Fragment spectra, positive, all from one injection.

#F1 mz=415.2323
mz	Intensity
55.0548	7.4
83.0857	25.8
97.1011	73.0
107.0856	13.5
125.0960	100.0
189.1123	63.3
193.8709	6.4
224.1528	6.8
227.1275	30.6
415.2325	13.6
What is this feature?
The ion is C21H35O8+. This scan alone may not settle the call. Estimated probability 0.91. Retention 4.6 min.
Peak formulas, by exact mass: 415.2325 C21H35O8+ (precursor); 227.1275 C12H19O4+; 189.1123 C9H17O4+; 125.0960 C8H13O+; 107.0856 C8H11+; 97.1011 C7H13+; 83.0857 C6H11+; 55.0548 C4H7+

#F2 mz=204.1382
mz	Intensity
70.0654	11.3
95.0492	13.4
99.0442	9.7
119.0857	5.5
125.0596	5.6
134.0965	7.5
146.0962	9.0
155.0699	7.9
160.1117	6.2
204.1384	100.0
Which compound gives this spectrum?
Tentative composition C13H18NO+. Estimated probability 0.77. Retention 4.6 min.
Peak formulas, by exact mass: 204.1384 C13H18NO+ (precursor); 160.1117 C11H14N+ (C2H4O lost); 146.0962 C10H12N+ (C3H6O lost); 134.0965 C9H12N+ (C4H6O lost); 119.0857 C9H11+ (C4H7NO lost); 95.0492 C6H7O+; 70.0654 C4H8N+

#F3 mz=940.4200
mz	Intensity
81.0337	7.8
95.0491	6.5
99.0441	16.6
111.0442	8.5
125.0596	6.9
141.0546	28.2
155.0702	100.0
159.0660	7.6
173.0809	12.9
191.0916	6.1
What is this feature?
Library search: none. Formula: undetermined. Small ions: 141.0546 C7H9O3+, 111.0442 C6H7O2+, 99.0441 C5H7O2+, 81.0337 C5H5O+. Retention 4.6 min.

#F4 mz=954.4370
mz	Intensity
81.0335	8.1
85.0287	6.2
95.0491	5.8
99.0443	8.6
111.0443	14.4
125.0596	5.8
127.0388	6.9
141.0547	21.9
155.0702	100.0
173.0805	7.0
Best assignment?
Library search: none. Formula: undetermined. Small ions: 141.0547 C7H9O3+, 111.0443 C6H7O2+, 99.0443 C5H7O2+, 85.0287 C4H5O2+, 81.0335 C5H5O+. Retention 4.7 min.

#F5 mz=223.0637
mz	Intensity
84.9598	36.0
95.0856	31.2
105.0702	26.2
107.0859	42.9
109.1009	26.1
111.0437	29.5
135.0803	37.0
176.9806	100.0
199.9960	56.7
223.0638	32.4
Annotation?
Likely inorganic or metal-containing ion. This scan alone may not settle the call. Estimated probability 0.78. Retention 4.7 min.

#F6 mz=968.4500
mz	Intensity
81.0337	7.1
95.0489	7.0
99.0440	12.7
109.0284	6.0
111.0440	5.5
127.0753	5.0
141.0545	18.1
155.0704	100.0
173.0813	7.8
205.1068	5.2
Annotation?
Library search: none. Formula: undetermined. Small ions: 155.0704 C8H11O3+, 111.0440 C6H7O2+, 109.0284 C6H5O2+, 81.0337 C5H5O+. Retention 4.7 min.

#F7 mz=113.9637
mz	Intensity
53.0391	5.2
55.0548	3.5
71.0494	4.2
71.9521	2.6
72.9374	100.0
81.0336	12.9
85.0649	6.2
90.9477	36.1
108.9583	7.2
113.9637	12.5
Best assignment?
Likely iron adduct ion: FeC2H4NO+. Estimated probability 0.97. Retention 4.7 min.

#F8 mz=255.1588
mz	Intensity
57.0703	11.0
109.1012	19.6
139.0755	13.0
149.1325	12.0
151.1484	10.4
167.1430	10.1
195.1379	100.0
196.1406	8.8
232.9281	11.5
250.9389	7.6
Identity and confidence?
C14H23O4+; most likely C14H22O4 as [M+H]+. No structure assigned. Estimated probability 0.90. Retention 4.7 min.
Peak formulas, by exact mass: 195.1379 C12H19O2+ (C2H4O2 lost); 167.1430 C11H19O+ (C3H4O3 lost); 151.1484 C11H19+; 149.1325 C11H17+; 139.0755 C8H11O2+; 109.1012 C8H13+; 57.0703 C4H9+

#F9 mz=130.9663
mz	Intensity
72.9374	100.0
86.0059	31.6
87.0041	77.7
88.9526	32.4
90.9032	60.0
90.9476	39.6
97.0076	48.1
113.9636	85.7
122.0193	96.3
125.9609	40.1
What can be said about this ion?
Likely iron adduct ion: FeC2H5NO2+. Estimated probability 0.97. Retention 4.7 min.

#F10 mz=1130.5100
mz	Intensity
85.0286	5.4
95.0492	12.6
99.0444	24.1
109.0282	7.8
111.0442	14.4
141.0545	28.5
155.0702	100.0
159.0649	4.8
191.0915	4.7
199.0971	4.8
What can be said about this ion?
Tentative composition C46H84NO30+. Another ion of the same compound would help confirm this. Estimated probability 0.90. Retention 4.8 min.
Peak formulas, by exact mass: 199.0971 C10H15O4+; 191.0915 C8H15O5+; 159.0649 C7H11O4+; 155.0702 C8H11O3+; 141.0545 C7H9O3+; 111.0442 C6H7O2+; 109.0282 C6H5O2+; 99.0444 C5H7O2+; 95.0492 C6H7O+; 85.0286 C4H5O2+

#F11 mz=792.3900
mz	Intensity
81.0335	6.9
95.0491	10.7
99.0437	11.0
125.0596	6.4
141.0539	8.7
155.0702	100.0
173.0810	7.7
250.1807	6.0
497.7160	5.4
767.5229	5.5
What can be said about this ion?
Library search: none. Formula: undetermined. Small ions: 95.0491 C6H7O+, 81.0335 C5H5O+. Retention 4.8 min.

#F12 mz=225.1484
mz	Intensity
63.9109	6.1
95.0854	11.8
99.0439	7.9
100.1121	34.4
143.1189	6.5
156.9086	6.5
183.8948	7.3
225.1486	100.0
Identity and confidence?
The ion is C13H21O3+. This scan alone may not settle the call. Retention 4.8 min.

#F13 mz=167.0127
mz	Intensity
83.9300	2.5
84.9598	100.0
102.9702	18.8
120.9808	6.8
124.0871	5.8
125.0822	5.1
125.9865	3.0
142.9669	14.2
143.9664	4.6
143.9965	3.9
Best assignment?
Likely calcium adduct ion: CaC5H7N2O2+. Estimated probability 0.86. Retention 4.8 min.

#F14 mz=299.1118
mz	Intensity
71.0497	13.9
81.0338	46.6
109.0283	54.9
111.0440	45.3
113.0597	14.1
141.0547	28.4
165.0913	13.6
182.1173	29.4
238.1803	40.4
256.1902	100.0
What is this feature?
Tentative composition C14H19O7+. Estimated probability 0.87. Retention 4.8 min.
Peak formulas, by exact mass: 165.0913 C10H13O2+; 141.0547 C7H9O3+; 113.0597 C6H9O2+; 111.0440 C6H7O2+; 109.0283 C6H5O2+; 81.0338 C5H5O+; 71.0497 C4H7O+
Candidates for C14H18O7 [M+H]+, with the chance of each: CC(=O)OCC1OC(Oc2ccccc2)C(O)C(O)C1O: 0.21; something else: 0.79

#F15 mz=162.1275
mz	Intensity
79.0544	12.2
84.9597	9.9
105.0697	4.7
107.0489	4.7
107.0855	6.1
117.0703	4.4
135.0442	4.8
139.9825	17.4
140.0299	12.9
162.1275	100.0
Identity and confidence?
Tentative composition C11H16N+. Retention 4.8 min.

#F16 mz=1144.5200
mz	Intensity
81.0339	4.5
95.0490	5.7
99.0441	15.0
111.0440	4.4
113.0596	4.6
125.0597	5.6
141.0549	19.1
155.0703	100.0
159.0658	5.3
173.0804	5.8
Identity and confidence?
Tentative composition C54H82NO25+. Another ion of the same compound would help confirm this. Estimated probability 0.66. Retention 4.9 min.
Peak formulas, by exact mass: 173.0804 C8H13O4+; 159.0658 C7H11O4+; 155.0703 C8H11O3+; 141.0549 C7H9O3+; 125.0597 C7H9O2+; 113.0596 C6H9O2+; 111.0440 C6H7O2+; 99.0441 C5H7O2+; 95.0490 C6H7O+; 81.0339 C5H5O+

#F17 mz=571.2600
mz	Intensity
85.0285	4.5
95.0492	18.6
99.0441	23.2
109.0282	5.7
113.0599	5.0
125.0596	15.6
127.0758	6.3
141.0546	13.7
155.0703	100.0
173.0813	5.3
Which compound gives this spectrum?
C24H43O15+; most likely C24H42O15 as [M+H]+. No structure assigned. Estimated probability 0.74. Retention 4.9 min.
Peak formulas, by exact mass: 173.0813 C8H13O4+; 155.0703 C8H11O3+; 141.0546 C7H9O3+; 127.0758 C7H11O2+; 125.0596 C7H9O2+; 113.0599 C6H9O2+; 109.0282 C6H5O2+; 99.0441 C5H7O2+; 95.0492 C6H7O+; 85.0285 C4H5O2+
Candidates for C24H44O16 [M+H-H2O]+, with the chance of each: COCC1OC(OC2C(COC)OC(OC3C(COC)OC(O)C(OC)C3O)C(OC)C2O)C(OC)C(O)C1O: 0.14; COCC1OC(OC2C(COC)OC(OC3C(COC)OC(O)C(O)C3OC)C(O)C2OC)C(O)C(OC)C1O: 0.06; COC1C(O)OC(CO)C(OC2OC(CO)C(OC3OC(CO)C(O)C(OC)C3OC)C(OC)C2OC)C1OC: 0.04; something else: 0.76

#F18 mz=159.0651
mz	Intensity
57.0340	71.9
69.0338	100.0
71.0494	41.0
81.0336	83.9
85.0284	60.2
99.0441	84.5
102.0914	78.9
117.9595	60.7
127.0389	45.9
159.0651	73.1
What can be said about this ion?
C7H11O4+; most likely C7H10O4 as [M+H]+. No structure assigned. Estimated probability 0.75. Retention 4.9 min.
Peak formulas, by exact mass: 159.0651 C7H11O4+ (precursor); 127.0389 C6H7O3+ (CH4O lost); 99.0441 C5H7O2+ (C2H4O2 lost); 85.0284 C4H5O2+ (C3H6O2 lost); 81.0336 C5H5O+ (C2H6O3 lost); 71.0494 C4H7O+ (C3H4O3 lost); 69.0338 C4H5O+ (C3H6O3 lost); 57.0340 C3H5O+

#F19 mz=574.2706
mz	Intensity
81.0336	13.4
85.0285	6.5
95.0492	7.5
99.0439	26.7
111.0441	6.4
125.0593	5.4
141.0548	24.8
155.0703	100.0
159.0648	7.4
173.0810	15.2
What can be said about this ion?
C23H44NO15+; most likely C23H40O15 as [M+NH4]+. No structure assigned. Estimated probability 0.81. Retention 4.9 min.
Peak formulas, by exact mass: 173.0810 C8H13O4+; 159.0648 C7H11O4+; 155.0703 C8H11O3+; 141.0548 C7H9O3+; 125.0593 C7H9O2+; 111.0441 C6H7O2+; 99.0439 C5H7O2+; 95.0492 C6H7O+; 85.0285 C4H5O2+; 81.0336 C5H5O+

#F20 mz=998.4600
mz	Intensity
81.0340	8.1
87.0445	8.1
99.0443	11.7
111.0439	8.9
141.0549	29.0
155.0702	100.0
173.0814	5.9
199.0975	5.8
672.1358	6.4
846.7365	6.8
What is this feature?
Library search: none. Formula: undetermined. Small ions: 141.0549 C7H9O3+, 99.0443 C5H7O2+, 87.0445 C4H7O2+, 81.0340 C5H5O+. Retention 5.0 min.

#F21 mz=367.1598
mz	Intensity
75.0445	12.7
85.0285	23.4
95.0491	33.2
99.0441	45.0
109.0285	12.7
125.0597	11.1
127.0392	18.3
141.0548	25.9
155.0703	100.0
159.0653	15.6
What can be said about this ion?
Tentative composition C15H27O10+. Estimated probability 0.88. Retention 5.0 min.
Peak formulas, by exact mass: 159.0653 C7H11O4+; 155.0703 C8H11O3+; 141.0548 C7H9O3+; 127.0392 C6H7O3+; 125.0597 C7H9O2+; 109.0285 C6H5O2+; 99.0441 C5H7O2+; 95.0491 C6H7O+; 85.0285 C4H5O2+; 75.0445 C3H7O2+

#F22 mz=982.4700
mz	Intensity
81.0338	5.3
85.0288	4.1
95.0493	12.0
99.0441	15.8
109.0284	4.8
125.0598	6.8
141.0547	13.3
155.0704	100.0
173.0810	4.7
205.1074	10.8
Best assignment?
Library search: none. Formula: undetermined. Small ions: 155.0704 C8H11O3+, 141.0547 C7H9O3+, 125.0598 C7H9O2+, 99.0441 C5H7O2+, 95.0493 C6H7O+, 81.0338 C5H5O+. Retention 5.0 min.

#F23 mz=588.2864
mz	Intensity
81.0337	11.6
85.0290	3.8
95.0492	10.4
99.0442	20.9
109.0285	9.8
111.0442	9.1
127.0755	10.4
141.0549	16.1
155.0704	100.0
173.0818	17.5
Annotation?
Tentative composition C24H46NO15+. Estimated probability 0.67. Retention 5.0 min.
Peak formulas, by exact mass: 173.0818 C8H13O4+; 155.0704 C8H11O3+; 141.0549 C7H9O3+; 127.0755 C7H11O2+; 111.0442 C6H7O2+; 109.0285 C6H5O2+; 99.0442 C5H7O2+; 95.0492 C6H7O+; 81.0337 C5H5O+

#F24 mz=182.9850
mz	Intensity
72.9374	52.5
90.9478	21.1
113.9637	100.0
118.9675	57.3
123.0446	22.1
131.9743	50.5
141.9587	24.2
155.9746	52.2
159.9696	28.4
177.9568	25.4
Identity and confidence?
Likely inorganic or metal-containing ion. This scan alone may not settle the call. Estimated probability 0.78. Retention 5.0 min.

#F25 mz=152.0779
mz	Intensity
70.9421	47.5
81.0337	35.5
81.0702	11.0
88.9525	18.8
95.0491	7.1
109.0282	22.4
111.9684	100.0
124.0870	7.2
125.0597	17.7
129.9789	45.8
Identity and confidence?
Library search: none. Formula: undetermined. Retention 5.0 min.

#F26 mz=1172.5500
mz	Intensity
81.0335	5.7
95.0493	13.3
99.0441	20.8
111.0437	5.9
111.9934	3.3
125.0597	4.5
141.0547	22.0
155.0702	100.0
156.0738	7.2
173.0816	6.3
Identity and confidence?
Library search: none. Formula: undetermined. Small ions: 141.0547 C7H9O3+, 99.0441 C5H7O2+, 95.0493 C6H7O+, 81.0335 C5H5O+. Retention 5.0 min.

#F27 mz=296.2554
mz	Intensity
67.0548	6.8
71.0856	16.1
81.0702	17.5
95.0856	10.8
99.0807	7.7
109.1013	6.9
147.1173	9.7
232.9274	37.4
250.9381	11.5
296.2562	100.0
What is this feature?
Likely inorganic or metal-containing ion. This scan alone may not settle the call. Estimated probability 0.78. Retention 5.0 min.

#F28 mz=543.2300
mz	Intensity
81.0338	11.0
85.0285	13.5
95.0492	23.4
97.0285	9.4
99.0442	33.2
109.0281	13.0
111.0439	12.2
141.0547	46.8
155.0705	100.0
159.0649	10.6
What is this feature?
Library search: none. Candidate ion formulas, none certain: C23H35N4O11+ 0.08. Small ions: 155.0705 C8H11O3+, 141.0547 C7H9O3+, 99.0442 C5H7O2+, 97.0285 C5H5O2+, 95.0492 C6H7O+, 85.0285 C4H5O2+, 81.0338 C5H5O+. Retention 5.1 min.

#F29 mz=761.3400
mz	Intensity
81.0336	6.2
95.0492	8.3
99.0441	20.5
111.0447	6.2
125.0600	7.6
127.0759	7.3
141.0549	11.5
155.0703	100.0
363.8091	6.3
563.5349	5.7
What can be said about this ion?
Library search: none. Formula: undetermined. Small ions: 155.0703 C8H11O3+, 141.0549 C7H9O3+, 127.0759 C7H11O2+, 125.0600 C7H9O2+, 111.0447 C6H7O2+, 99.0441 C5H7O2+, 95.0492 C6H7O+, 81.0336 C5H5O+. Retention 5.1 min.

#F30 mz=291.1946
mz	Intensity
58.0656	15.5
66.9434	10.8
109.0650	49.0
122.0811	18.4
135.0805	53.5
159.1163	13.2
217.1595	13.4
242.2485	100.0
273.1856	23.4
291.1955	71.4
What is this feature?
C18H27O3+; most likely C18H26O3 as [M+H]+. No structure assigned. Estimated probability 0.79. Retention 5.1 min.
Peak formulas, by exact mass: 291.1955 C18H27O3+ (precursor); 273.1856 C18H25O2+ (H2O lost); 217.1595 C15H21O+ (C3H6O2 lost); 159.1163 C12H15+; 135.0805 C9H11O+; 109.0650 C7H9O+
Candidates for C18H26O3 [M+H]+, with the chance of each: CCC(=O)OC1c2c(C)coc2CC2CCCC(C)C21C: 0.07; CCC(=O)OC1CCC2Cc3occ(C)c3CC2(C)C1C (in silico): 0.03; something else: 0.90

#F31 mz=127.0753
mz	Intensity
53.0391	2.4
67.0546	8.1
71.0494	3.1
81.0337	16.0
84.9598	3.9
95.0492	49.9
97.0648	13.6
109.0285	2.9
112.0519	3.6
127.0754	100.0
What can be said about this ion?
C7H11O2+; most likely C7H10O2 as [M+H]+. No structure assigned. Estimated probability 0.75. Retention 5.1 min.
Peak formulas, by exact mass: 127.0754 C7H11O2+ (precursor); 97.0648 C6H9O+ (CH2O lost); 95.0492 C6H7O+ (CH4O lost); 81.0337 C5H5O+ (C2H6O lost); 71.0494 C4H7O+ (C3H4O lost); 67.0546 C5H7+ (C2H4O2 lost); 53.0391 C4H5+ (C3H6O2 lost)

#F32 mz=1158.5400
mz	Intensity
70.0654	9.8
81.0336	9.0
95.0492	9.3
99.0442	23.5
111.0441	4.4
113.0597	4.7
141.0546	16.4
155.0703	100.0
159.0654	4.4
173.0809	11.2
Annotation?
Tentative composition C48H88NO30+. Estimated probability 0.58. Retention 5.1 min.
Peak formulas, by exact mass: 173.0809 C8H13O4+; 159.0654 C7H11O4+; 155.0703 C8H11O3+; 141.0546 C7H9O3+; 113.0597 C6H9O2+; 111.0441 C6H7O2+; 99.0442 C5H7O2+; 95.0492 C6H7O+; 81.0336 C5H5O+
Candidates for C48H84O30 [M+NH4]+, with the chance of each: COCC1OC2OC3C(COC)OC(OC4C(COC)OC(OC5C(COC)OC(OC6C(COC)OC(OC7C(COC)OC(OC1C(O)C2OC)C(OC)C7O)C(OC)C6O)C(OC)C5O)C(OC)C4O)C(OC)C3O: 0.30; COC1C2OC(CO)C(OC3OC(CO)C(OC4OC(CO)C(OC5OC(CO)C(OC6OC(CO)C(OC7OC(CO)C(O2)C(OC)C7OC)C(OC)C6OC)C(OC)C5OC)C(OC)C4OC)C(OC)C3OC)C1OC: 0.08; something else: 0.62

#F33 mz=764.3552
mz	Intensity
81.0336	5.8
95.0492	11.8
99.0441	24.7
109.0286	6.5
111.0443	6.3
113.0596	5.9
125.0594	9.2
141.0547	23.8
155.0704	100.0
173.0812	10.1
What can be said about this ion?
C31H58NO20+; most likely C31H54O20 as [M+NH4]+. No structure assigned. Estimated probability 0.85. Retention 5.1 min.
Peak formulas, by exact mass: 173.0812 C8H13O4+; 155.0704 C8H11O3+; 141.0547 C7H9O3+; 125.0594 C7H9O2+; 113.0596 C6H9O2+; 111.0443 C6H7O2+; 109.0286 C6H5O2+; 99.0441 C5H7O2+; 95.0492 C6H7O+; 81.0336 C5H5O+

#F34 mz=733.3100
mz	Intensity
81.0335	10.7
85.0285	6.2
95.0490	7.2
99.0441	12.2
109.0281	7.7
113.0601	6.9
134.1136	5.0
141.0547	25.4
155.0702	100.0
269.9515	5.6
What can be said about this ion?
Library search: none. Candidate ion formulas, none certain: C34H53O15S+ 0.74. The first would be C34H52O15S as [M+H]+. Under C34H53O15S+: fragments: 155.0702 C8H11O3+, 141.0547 C7H9O3+, 113.0601 C6H9O2+, 109.0281 C6H5O2+, 99.0441 C5H7O2+, 95.0490 C6H7O+, 85.0285 C4H5O2+, 81.0335 C5H5O+. Retention 5.1 min.

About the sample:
Species: Homo sapiens
Instrument: Q Exactive
This injection: material: saliva; time: 16:00 h; extract: 80% methanol
Data set: SEED - Saliva Dataset
Keywords: saliva, human, SEED
Repository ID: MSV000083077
